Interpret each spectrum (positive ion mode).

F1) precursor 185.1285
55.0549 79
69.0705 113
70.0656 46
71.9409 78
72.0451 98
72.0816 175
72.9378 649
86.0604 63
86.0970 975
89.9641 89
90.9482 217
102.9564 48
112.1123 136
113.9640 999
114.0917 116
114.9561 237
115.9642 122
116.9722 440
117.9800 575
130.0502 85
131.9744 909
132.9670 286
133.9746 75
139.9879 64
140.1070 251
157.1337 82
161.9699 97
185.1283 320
C9H17N2O2+; most likely C9H16N2O2 as [M+H]+. No structure assigned. Much of the strong signal is not assigned to this ion. Retention 513 s.

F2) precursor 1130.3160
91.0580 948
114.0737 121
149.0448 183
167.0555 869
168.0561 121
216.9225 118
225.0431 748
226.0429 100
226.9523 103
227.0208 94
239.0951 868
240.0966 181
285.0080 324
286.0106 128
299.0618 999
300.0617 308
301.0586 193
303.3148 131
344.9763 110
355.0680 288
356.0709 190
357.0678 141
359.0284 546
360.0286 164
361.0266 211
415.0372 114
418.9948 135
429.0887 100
Likely siloxane background ion. Retention 385 s.

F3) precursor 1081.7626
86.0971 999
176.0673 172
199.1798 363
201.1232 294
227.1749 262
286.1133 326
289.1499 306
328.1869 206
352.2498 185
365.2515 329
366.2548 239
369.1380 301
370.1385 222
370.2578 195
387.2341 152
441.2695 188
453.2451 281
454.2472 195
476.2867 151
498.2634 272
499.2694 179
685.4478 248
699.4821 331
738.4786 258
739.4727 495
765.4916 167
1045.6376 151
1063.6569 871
Small ions: 86.0971 C5H12N+. Often a marker: 86.0971 (leucine or isoleucine immonium); isomers are possible. Retention 337 s.

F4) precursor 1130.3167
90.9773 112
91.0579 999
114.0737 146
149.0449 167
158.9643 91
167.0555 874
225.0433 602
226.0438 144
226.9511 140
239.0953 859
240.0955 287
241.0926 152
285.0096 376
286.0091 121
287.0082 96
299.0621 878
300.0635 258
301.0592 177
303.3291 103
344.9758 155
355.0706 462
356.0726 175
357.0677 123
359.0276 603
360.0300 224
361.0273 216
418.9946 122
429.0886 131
Likely siloxane background ion. Retention 436 s.

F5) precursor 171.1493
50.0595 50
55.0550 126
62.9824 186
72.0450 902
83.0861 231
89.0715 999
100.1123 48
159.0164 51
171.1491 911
C9H19N2O+; most likely C9H18N2O as [M+H]+. No structure assigned. Retention 452 s.
Structure candidates for C9H18N2O [M+H]+, most likely first: 3-Cyclohexyl-1,1-dimethylurea, CN(C)C(=O)NC1CCCCC1: 14%; none of these: 86%
Annotated peaks: 55.0550 C4H7+; 72.0450 C3H6NO+; 83.0861 C6H11+; 89.0715 C3H9N2O+; 100.1123 C6H14N+; 171.1491 C9H19N2O+ precursor

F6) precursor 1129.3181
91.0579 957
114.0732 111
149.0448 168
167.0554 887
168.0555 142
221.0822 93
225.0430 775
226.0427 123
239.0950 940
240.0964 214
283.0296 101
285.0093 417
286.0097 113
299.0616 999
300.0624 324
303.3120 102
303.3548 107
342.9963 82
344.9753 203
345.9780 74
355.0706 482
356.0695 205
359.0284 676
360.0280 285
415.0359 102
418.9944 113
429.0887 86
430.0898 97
Likely siloxane background ion. Retention 413 s.

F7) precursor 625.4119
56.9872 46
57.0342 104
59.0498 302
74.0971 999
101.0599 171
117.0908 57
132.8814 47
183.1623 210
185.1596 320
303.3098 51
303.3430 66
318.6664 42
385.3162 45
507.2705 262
Small ions: 117.0908 C6H13O2+, 101.0599 C5H9O2+. Retention 323 s.

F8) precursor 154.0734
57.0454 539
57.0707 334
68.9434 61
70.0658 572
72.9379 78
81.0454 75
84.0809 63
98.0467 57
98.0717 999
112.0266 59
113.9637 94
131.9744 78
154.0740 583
Small ions: 98.0717 C4H8N3+, 84.0809 C5H10N+. Retention 483 s.

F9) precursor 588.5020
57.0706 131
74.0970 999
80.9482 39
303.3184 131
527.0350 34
Small ions: 74.0970 C4H12N+. Formula candidates: C34H70NO4S+ (score 0.09, explains 47%). Retention 451 s.

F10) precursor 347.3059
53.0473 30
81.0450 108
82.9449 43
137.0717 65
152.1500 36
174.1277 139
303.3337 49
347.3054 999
Formula candidates: C22H39N2O+ (score 0.65, explains 55%). If right, neutral C22H38N2O, [M+H]+. If C22H39N2O+: assigned ions: 174.1277 C12H16N+, 137.0717 C7H9N2O+, 81.0450 C4H5N2+. Retention 368 s.

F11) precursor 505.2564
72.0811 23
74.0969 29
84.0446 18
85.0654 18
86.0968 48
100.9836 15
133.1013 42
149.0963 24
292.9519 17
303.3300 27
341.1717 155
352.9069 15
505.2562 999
Small ions: 149.0963 C10H13O+, 133.1013 C10H13+, 86.0968 C5H12N+, 85.0654 C5H9O+, 84.0446 C4H6NO+, 74.0969 C4H12N+, 72.0811 C4H10N+. Often a marker: 86.0968 (leucine or isoleucine immonium); isomers are possible. Retention 327 s.

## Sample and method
Organism or sample type: Bacillus subtilis
Run details: treatment: untreated control
Data set: ChemProp2-Xenobiotic Metabolism
Keywords: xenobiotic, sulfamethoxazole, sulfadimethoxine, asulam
